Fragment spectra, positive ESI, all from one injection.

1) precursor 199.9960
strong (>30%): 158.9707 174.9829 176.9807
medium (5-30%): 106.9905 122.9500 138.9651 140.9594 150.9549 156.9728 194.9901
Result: Reads as inorganic or metal-containing ion. Elutes at 5.5 min.

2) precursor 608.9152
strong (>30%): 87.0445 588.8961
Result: Reads as siloxane background ion. This scan alone may not settle the call. Elutes at 9.1 min.

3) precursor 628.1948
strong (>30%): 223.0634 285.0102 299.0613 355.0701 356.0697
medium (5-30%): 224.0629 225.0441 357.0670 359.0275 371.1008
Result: Reads as siloxane background ion. Elutes at 9.2 min.

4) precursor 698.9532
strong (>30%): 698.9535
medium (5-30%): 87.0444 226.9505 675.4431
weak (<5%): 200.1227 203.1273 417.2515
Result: Reads as siloxane background ion. This scan alone may not settle the call. Elutes at 9.6 min.

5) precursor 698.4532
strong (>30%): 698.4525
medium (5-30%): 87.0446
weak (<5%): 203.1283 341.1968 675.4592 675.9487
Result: Reads as siloxane background ion. This scan alone may not settle the call. Elutes at 9.6 min.

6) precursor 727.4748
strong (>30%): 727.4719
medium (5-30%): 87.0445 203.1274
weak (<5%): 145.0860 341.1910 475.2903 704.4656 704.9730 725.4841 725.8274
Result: Candidate ion formulas, none certain: C36H72O12P+, score 0.16. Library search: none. Elutes at 9.8 min.

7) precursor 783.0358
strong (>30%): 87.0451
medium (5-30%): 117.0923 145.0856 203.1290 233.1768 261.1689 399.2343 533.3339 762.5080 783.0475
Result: Formula: undetermined. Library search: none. Elutes at 10.1 min.

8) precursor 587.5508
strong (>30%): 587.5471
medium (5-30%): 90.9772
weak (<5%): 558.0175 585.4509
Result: Reads as inorganic or metal-containing ion. This scan alone may not settle the call. Elutes at 10.2 min.

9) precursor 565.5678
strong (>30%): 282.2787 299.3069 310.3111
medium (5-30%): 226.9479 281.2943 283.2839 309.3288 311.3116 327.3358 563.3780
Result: Likely N-[2-(hexadecanoylamino)ethyl]octadecanamide, CCCCCCCCCCCCCCCCCC(=O)NCCNC(=O)CCCCCCCCCCCCCCC or a close isomer (C36H72N2O2, [M+H]+). Elutes at 10.2 min.
Structure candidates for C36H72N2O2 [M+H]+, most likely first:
- N-[2-(hexadecanoylamino)ethyl]octadecanamide, CCCCCCCCCCCCCCCCCC(=O)NCCNC(=O)CCCCCCCCCCCCCCC, p=0.72
- none of these, p=0.28

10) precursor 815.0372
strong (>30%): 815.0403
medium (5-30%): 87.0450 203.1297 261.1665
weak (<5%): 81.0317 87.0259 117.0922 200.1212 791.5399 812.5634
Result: Formula: undetermined. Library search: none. Elutes at 10.3 min.

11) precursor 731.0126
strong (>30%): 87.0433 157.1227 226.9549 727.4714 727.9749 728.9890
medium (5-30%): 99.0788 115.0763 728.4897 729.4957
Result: Formula: undetermined. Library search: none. Elutes at 10.4 min.

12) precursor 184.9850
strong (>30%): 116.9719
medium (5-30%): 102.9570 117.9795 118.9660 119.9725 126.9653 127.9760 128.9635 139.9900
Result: Reads as inorganic or metal-containing ion. Elutes at 10.8 min.

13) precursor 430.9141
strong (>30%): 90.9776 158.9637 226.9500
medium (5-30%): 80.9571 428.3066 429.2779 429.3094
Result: Reads as salt cluster ion (C6H6O12Na7+). Elutes at 10.9 min.

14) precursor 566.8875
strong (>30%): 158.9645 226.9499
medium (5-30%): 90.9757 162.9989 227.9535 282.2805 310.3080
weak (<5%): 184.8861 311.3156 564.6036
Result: Reads as salt cluster ion (C8O8F12Na5+). Elutes at 11.3 min.

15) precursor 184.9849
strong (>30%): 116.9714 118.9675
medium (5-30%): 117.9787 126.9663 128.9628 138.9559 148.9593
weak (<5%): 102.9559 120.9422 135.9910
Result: Reads as inorganic or metal-containing ion. Elutes at 11.3 min.

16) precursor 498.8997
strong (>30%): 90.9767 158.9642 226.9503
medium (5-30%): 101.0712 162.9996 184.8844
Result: Reads as salt cluster ion (C7H3O10F6Na6+). Elutes at 11.5 min.

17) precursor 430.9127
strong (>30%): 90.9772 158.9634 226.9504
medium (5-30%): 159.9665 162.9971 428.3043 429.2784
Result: Reads as inorganic or metal-containing ion. Elutes at 11.6 min.

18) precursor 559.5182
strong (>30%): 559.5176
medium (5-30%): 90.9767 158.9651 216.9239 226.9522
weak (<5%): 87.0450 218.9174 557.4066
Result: The ion is C34H68N2NaO2+. Another ion of the same compound would help confirm this. Elutes at 11.6 min.

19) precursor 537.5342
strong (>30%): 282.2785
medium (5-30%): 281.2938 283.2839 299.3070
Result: Tentatively N-[2-(hexadecanoylamino)ethyl]hexadecanamide, CCCCCCCCCCCCCCCC(=O)NCCNC(=O)CCCCCCCCCCCCCCC or a related isomer (C34H68N2O2, [M+H]+). Likely class: Fatty Acyls. Elutes at 11.6 min.
Structure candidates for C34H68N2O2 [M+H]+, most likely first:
- N-[2-(hexadecanoylamino)ethyl]hexadecanamide, CCCCCCCCCCCCCCCC(=O)NCCNC(=O)CCCCCCCCCCCCCCC, p=0.68
- none of these, p=0.32

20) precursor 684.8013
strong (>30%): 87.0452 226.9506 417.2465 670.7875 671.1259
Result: Reads as inorganic or metal-containing ion. This scan alone may not settle the call. Elutes at 11.7 min.

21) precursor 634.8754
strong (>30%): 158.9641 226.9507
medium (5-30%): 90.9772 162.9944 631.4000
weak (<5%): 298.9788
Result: Reads as inorganic or metal-containing ion. Elutes at 11.8 min.

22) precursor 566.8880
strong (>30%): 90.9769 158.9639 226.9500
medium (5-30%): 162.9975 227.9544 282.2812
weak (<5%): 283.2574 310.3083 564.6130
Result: Reads as inorganic or metal-containing ion. Elutes at 11.8 min.

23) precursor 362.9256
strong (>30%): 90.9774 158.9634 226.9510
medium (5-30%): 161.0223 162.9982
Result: Reads as inorganic or metal-containing ion. Elutes at 11.9 min.

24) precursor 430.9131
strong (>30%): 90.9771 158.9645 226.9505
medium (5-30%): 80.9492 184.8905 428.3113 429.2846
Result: Reads as salt cluster ion (C6H6O12Na7+). Elutes at 12.1 min.

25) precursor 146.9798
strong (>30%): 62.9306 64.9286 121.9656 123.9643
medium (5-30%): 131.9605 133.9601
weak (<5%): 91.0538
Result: Reads as inorganic or metal-containing ion. Elutes at 12.2 min.

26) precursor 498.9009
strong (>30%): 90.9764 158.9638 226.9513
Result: Reads as salt cluster ion (C7H3O10F6Na6+). Elutes at 12.2 min.

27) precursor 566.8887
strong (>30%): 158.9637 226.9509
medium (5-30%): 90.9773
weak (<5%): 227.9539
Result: Reads as inorganic or metal-containing ion. Elutes at 12.2 min.

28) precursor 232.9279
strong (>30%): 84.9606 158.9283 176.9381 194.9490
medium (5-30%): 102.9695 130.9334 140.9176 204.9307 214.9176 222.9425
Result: Reads as inorganic or metal-containing ion. Elutes at 12.3 min.

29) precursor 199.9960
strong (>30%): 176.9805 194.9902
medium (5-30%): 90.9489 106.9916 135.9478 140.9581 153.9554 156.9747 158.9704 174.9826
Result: Reads as inorganic or metal-containing ion. Elutes at 12.4 min.

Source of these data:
MS platform: maXis
Run type: blank
Method: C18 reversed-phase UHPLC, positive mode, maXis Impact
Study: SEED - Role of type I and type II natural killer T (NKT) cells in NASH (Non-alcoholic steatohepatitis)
Tags: metabolomics, Non-alcoholic steatohepatitis
